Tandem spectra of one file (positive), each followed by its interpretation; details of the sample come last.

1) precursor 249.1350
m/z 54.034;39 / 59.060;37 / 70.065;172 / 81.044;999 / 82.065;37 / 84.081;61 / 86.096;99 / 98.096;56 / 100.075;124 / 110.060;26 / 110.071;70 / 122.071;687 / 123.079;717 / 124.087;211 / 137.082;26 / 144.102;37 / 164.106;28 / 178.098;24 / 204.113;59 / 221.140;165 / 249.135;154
Tentatively Histidylproline diketopiperazine, O=C1NC(Cc2cnc[nH]2)C(=O)N2CCCCC12 or a related isomer (C12H16N4O2, [M+H]+). A better scan would help confirm this. It comes off at 1.6 min.
Assigned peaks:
  249.135: C12H17N4O2+ (precursor)
  204.113: C11H14N3O+ (loss of CH3NO)
  124.087: C6H10N3+
  123.079: C6H9N3+•
  122.071: C6H8N3+
  110.071: C5H8N3+
  100.075: C5H10NO+
  98.096: C6H12N+
  86.096: C5H12N+
  84.081: C5H10N+
  81.044: C4H5N2+
  70.065: C4H8N+
Ranked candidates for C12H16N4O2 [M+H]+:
  Histidylproline diketopiperazine, O=C1NC(Cc2cnc[nH]2)C(=O)N2CCCCC12, p=62%
  something else, p=38%

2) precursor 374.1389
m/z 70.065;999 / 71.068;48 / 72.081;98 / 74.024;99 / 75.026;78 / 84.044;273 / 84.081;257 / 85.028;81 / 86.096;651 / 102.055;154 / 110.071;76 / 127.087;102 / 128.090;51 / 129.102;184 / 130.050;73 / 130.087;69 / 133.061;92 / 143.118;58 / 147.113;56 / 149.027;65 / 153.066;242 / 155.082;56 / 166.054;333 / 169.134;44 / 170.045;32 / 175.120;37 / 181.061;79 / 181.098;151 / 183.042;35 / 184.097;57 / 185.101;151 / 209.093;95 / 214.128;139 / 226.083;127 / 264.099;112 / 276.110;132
Ion C15H24N3O6S+, likely [M+H]+ of C15H23N3O6S; structure open. It comes off at 1.6 min.
Assigned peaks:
  276.110: C14H16N2O4+•
  264.099: C14H16O5+•
  209.093: C10H13N2O3+
  184.097: C9H14NO3+
  181.098: C9H13N2O2+
  181.061: C8H9N2O3+
  169.134: C9H17N2O+
  166.054: C5H12NO3S+
  155.082: C7H11N2O2+
  153.066: C7H9N2O2+
  149.027: C5H9O3S+
  147.113: C6H15N2O2+
  143.118: C7H15N2O+
  133.061: C4H9N2O3+
  130.087: C6H12NO2+
  130.050: C5H8NO3+
  129.102: C6H13N2O+
  127.087: C6H11N2O+
  110.071: C5H8N3+
  102.055: C4H8NO2+
  86.096: C5H12N+
  85.028: C4H5O2+
  84.081: C5H10N+
  84.044: C4H6NO+
  75.026: C3H7S+
  74.024: C2H4NO2+
  72.081: C4H10N+
  70.065: C4H8N+
Ranked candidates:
  CS(=O)CCC(NC(=O)C1CCCN1C(=O)C1CCC(=O)N1)C(=O)O as [M+H]+ (in silico), p=9%
  CS(=O)CCC(NC(=O)C1CCCN1C(=O)C(N)CCC(=O)O)C(=O)O as [M+H-H2O]+ (in silico), p=7%
  something else, p=84%

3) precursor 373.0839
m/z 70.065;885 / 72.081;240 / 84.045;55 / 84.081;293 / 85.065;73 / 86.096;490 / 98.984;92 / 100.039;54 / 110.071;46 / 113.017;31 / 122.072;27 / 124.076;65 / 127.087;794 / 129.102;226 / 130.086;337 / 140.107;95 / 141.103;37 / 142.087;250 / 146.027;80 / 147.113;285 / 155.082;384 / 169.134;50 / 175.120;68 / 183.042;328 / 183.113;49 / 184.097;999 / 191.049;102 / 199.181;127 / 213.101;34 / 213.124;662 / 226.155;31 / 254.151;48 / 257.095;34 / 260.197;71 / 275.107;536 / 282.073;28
Precursor loses H3PO4 to 275.107. Small ions: 155.082 C7H11N2O2+, 147.113 C6H15N2O2+, 142.087 C7H12NO2+, 140.107 C8H14NO+, 130.086 C6H12NO2+, 129.102 C6H13N2O+, 127.087 C6H11N2O+, 124.076 C7H10NO+, 100.039 C4H6NO2+, 86.096 C5H12N+, 85.065 C5H9O+, 84.081 C5H10N+, 84.045 C4H6NO+, 72.081 C4H10N+, 70.065 C4H8N+. No confident formula. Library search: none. It comes off at 1.6 min.

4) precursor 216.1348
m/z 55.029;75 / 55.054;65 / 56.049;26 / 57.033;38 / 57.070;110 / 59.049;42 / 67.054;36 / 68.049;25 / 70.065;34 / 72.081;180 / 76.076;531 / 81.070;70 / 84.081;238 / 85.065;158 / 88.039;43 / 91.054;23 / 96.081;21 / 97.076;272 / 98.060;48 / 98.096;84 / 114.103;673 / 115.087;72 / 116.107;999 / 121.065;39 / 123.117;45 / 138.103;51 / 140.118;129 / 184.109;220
Tentative composition C9H18N3O3+. This spectrum alone may not be enough to confirm it. It comes off at 1.6 min.
Assigned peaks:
  184.109: C8H14N3O2+ (loss of CH4O)
  140.118: C7H14N3+ (loss of C2H4O3)
  138.103: C7H12N3+ (loss of C2H6O3)
  116.107: C6H14NO+
  115.087: C5H11N2O+
  114.103: C5H12N3+
  98.096: C6H12N+
  98.060: C5H8NO+
  97.076: C5H9N2+
  88.039: C3H6NO2+
  85.065: C5H9O+
  84.081: C5H10N+
  81.070: C6H9+
  76.076: C3H10NO+
  72.081: C4H10N+
  59.049: C3H7O+
  57.070: C4H9+
  55.054: C4H7+
  55.029: C2H3N2+

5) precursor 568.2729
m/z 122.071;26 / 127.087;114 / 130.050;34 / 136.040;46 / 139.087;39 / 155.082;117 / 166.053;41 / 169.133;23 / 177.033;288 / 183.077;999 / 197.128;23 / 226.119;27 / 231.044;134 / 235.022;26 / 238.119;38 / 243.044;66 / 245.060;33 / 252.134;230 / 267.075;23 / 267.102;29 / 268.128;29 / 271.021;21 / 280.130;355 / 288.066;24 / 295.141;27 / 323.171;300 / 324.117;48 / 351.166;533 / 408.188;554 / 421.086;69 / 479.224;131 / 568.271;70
Ion C24H38N7O9+, likely [M+H]+ of C24H37N7O9; structure open. It comes off at 1.7 min.
Assigned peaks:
  568.271: C24H38N7O9+ (precursor)
  479.224: C21H31N6O7+ (loss of C3H7NO2)
  408.188: C18H26N5O6+
  252.134: C12H18N3O3+
  183.077: C8H11N2O3+
  155.082: C7H11N2O2+
  136.040: C7H6NO2+
  127.087: C6H11N2O+

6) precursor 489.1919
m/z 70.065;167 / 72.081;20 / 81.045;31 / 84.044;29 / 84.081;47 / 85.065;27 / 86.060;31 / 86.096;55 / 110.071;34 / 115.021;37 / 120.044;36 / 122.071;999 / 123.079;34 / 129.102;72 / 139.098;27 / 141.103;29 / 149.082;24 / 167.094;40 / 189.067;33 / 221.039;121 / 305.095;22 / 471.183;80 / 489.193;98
Small ions: 129.102 C6H13N2O+, 122.071 C6H8N3+, 86.096 C5H12N+, 70.065 C4H8N+. Candidate ion formulas, none certain: C22H29N6O5S+ (score 0.12, explains 100%). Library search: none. It comes off at 1.7 min.

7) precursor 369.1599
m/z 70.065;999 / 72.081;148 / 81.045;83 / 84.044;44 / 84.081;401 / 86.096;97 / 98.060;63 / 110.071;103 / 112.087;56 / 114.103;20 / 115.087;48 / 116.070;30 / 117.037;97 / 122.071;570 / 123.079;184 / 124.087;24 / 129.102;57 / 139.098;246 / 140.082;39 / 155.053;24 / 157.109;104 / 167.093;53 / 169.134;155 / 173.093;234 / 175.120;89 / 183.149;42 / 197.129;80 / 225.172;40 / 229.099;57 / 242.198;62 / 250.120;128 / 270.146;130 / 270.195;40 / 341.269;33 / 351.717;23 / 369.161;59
Small ions: 169.134 C9H17N2O+, 167.093 C7H11N4O+, 157.109 C6H13N4O+, 139.098 C6H11N4+, 129.102 C6H13N2O+, 122.071 C6H8N3+, 112.087 C5H10N3+, 110.071 C5H8N3+, 98.060 C5H8NO+, 86.096 C5H12N+, 84.081 C5H10N+, 81.045 C4H5N2+, 72.081 C4H10N+, 70.065 C4H8N+. Candidate ion formulas, none certain: C16H25N4O4S+ (score 0.12, explains 97%). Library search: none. It comes off at 1.7 min.

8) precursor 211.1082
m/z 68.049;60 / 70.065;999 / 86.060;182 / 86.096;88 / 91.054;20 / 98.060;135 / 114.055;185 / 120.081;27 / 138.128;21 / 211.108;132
Tentatively Cyclic-Pro-hyp, O=C1C2CC(O)CN2C(=O)C2CCCN12 or a related isomer (C10H14N2O3, [M+H]+). Class: Carboxylic acids and derivatives. It comes off at 1.7 min.
Assigned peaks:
  211.108: C10H15N2O3+ (precursor)
  114.055: C5H8NO2+ (loss of C5H7NO)
  98.060: C5H8NO+
  86.096: C5H12N+
  86.060: C4H8NO+
  70.065: C4H8N+
  68.049: C4H6N+
Ranked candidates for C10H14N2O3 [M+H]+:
  Cyclic-Pro-hyp, O=C1C2CC(O)CN2C(=O)C2CCCN12, p=59%
  something else, p=41%

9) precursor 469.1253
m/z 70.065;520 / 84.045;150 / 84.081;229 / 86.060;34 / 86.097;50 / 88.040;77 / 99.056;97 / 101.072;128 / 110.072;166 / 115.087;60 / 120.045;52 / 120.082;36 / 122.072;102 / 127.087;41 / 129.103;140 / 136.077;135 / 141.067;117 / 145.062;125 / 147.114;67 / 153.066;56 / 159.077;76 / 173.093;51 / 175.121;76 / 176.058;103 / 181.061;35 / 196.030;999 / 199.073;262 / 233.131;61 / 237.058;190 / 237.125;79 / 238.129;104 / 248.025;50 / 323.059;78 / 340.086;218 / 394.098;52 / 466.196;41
Ion C16H21N8O7S+, likely [M+H]+ of C16H20N8O7S; structure open. Class: Carboxylic acids and derivatives. A better scan would help confirm this. It comes off at 1.7 min.
Assigned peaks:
  199.073: C9H7N6+
  153.066: C7H9N2O2+
  147.114: C6H15N2O2+
  141.067: C6H9N2O2+
  136.077: C8H10NO+
  129.103: C6H13N2O+
  127.087: C6H11N2O+
  122.072: C6H8N3+
  120.045: C7H6NO+
  115.087: C5H11N2O+
  110.072: C5H8N3+
  101.072: C4H9N2O+
  99.056: C4H7N2O+
  88.040: C3H6NO2+
  86.097: C5H12N+
  84.081: C5H10N+
  84.045: C4H6NO+
  70.065: C4H8N+
Ranked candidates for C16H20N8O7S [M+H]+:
  NC(CCC(=O)NC(CSc1nc2nccnc2c(=O)n1N)C(=O)NCC(=O)O)C(=O)O (in silico), p=12%
  Nc1nc2nc(SCC(NC(=O)CCC(N)C(=O)O)C(=O)NCC(=O)O)cnc2c(=O)[nH]1 (in silico), p=4%
  something else, p=84%

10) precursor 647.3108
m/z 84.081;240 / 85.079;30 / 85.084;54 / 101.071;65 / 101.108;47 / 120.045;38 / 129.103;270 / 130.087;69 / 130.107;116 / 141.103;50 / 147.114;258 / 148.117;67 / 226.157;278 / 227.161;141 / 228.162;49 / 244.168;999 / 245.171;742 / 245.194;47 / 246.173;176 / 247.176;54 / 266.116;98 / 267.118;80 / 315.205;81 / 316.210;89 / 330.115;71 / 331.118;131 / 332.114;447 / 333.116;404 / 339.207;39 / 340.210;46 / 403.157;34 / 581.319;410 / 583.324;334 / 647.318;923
Small ions: 101.071 C4H9N2O+, 84.081 C5H10N+. No confident formula. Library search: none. It comes off at 1.7 min.

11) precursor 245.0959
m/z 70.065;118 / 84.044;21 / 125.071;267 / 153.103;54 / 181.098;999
Tentatively Cyclo(L-Pro-OMet), C[S+]([O-])CCC1NC(=O)C2CCCN2C1=O or a related isomer (C10H16N2O3S, [M+H]+). Class: Carboxylic acids and derivatives. It comes off at 1.7 min.
Assigned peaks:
  181.098: C9H13N2O2+ (loss of CH4OS)
  153.103: C8H13N2O+ (loss of C2H4O2S)
  125.071: C6H9N2O+
  70.065: C4H8N+
Ranked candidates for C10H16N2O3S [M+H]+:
  Cyclo(L-Pro-OMet), C[S+]([O-])CCC1NC(=O)C2CCCN2C1=O, p=66%
  something else, p=34%

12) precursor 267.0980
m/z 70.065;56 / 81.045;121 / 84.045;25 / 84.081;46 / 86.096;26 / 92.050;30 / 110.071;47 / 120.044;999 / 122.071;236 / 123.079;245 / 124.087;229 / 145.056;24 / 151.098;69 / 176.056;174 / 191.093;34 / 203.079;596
Tentative composition C12H15N2O5+. It comes off at 1.7 min.
Assigned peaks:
  176.056: C6H10NO5+ (loss of C6H5N)
  120.044: C7H6NO+
  84.081: C5H10N+
  81.045: C4H5N2+
  70.065: C4H8N+

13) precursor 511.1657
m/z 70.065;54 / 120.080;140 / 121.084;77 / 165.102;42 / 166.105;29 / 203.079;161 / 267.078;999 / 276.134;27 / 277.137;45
Small ions: 120.080 C8H10N+, 70.065 C4H8N+. No confident formula. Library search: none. It comes off at 1.7 min.

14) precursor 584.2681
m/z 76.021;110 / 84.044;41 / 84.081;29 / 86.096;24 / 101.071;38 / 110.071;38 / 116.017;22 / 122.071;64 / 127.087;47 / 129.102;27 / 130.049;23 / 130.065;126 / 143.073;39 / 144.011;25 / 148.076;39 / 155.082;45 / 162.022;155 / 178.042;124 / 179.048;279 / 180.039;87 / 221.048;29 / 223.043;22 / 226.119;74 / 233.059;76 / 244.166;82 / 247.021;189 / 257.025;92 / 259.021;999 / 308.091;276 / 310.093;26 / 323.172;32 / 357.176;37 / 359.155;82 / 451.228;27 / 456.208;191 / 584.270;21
Ion C24H38N7O10+, likely [M+H]+ of C24H37N7O10; structure open. A better scan would help confirm this. It comes off at 1.7 min.
Assigned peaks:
  584.270: C24H38N7O10+ (precursor)
  456.208: C19H30N5O8+
  359.155: C14H23N4O7+
  308.091: C18H14NO4+
  244.166: C11H22N3O3+
  233.059: C16H9O2+
  226.119: C10H16N3O3+
  179.048: C13H7O+
  155.082: C7H11N2O2+
  130.065: C9H8N+
  127.087: C6H11N2O+
  122.071: C6H8N3+
  84.044: C4H6NO+
Ranked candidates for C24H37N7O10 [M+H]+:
  CC(NC(=O)C1CCCN1C(=O)C(CC(=O)O)NC(=O)CNC(=O)C(C)NC(=O)C1CCCN1C(=O)CN)C(=O)O, p=15%
  something else, p=85%

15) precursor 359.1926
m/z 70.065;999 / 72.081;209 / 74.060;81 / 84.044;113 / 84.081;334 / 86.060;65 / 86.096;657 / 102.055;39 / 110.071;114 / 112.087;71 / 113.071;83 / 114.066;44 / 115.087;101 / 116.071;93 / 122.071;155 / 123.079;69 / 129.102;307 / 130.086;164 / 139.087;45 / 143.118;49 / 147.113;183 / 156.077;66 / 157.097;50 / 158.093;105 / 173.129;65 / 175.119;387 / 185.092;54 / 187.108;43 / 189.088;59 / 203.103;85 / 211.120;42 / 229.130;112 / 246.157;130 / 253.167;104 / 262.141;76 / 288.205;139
Ion C15H27N4O6+, likely [M+H]+ of C15H26N4O6; structure open. A better scan would help confirm this. It comes off at 1.7 min.
Assigned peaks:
  229.130: C9H17N4O3+
  211.120: C9H15N4O2+
  203.103: C8H15N2O4+
  189.088: C7H13N2O4+
  187.108: C8H15N2O3+
  185.092: C8H13N2O3+
  175.119: C6H15N4O2+
  173.129: C8H17N2O2+
  158.093: C6H12N3O2+
  157.097: C7H13N2O2+
  156.077: C6H10N3O2+
  147.113: C6H15N2O2+
  143.118: C7H15N2O+
  139.087: C7H11N2O+
  130.086: C6H12NO2+
  129.102: C6H13N2O+
  122.071: C6H8N3+
  116.071: C5H10NO2+
  115.087: C5H11N2O+
  114.066: C4H8N3O+
  113.071: C5H9N2O+
  112.087: C5H10N3+
  110.071: C5H8N3+
  86.096: C5H12N+
  86.060: C4H8NO+
  84.081: C5H10N+
  84.044: C4H6NO+
  74.060: C3H8NO+
  72.081: C4H10N+
  70.065: C4H8N+
Ranked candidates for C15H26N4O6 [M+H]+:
  CC(C)CC(NC(=O)CN)C(=O)N1CC(O)CC1C(=O)NCC(=O)O (in silico), p=7%
  CCC(C)C(NC(=O)CN)C(=O)N1CC(O)CC1C(=O)NCC(=O)O (in silico), p=3%
  something else, p=90%

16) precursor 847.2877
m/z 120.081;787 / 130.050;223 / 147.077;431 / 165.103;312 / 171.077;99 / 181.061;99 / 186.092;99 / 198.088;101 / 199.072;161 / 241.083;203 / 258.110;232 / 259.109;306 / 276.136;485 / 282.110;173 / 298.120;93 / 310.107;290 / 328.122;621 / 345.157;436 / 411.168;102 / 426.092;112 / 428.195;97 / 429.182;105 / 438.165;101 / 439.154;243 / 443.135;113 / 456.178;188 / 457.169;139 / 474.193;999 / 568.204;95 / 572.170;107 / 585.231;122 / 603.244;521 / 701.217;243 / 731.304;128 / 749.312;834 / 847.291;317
Ion C32H48N8O17P+, likely [M+H]+ of C32H47N8O17P; structure open. It comes off at 1.8 min.
Assigned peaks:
  847.291: C32H48N8O17P+ (precursor)
  749.312: C32H45N8O13+ (loss of H3PO4)
  731.304: C30H48N6O13P+
  276.136: C12H23NO4P+
  199.072: C8H11N2O4+
  198.088: C6H17NO4P+
  186.092: C12H12NO+
  181.061: C8H9N2O3+
  171.077: C7H11N2O3+
  165.103: C9H13N2O+
  147.077: C5H11N2O3+
  130.050: C5H8NO3+
  120.081: C8H10N+
Ranked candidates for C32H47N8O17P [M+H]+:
  NC(=O)CCC(NC(=O)C(CCC(=O)O)NC(=O)C(CCC(=O)O)NC(=O)C(COP(=O)(O)O)NC(=O)C(CCC(N)=O)NC(=O)C(N)Cc1ccccc1)C(=O)O (in silico), p=14%
  something else, p=86%

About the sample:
Sample origin: Escherichia coli
Instrument: Orbitrap ID-X
Method: Orbitrap ID-X LC-MS/MS
Extract: XAD resin
Title: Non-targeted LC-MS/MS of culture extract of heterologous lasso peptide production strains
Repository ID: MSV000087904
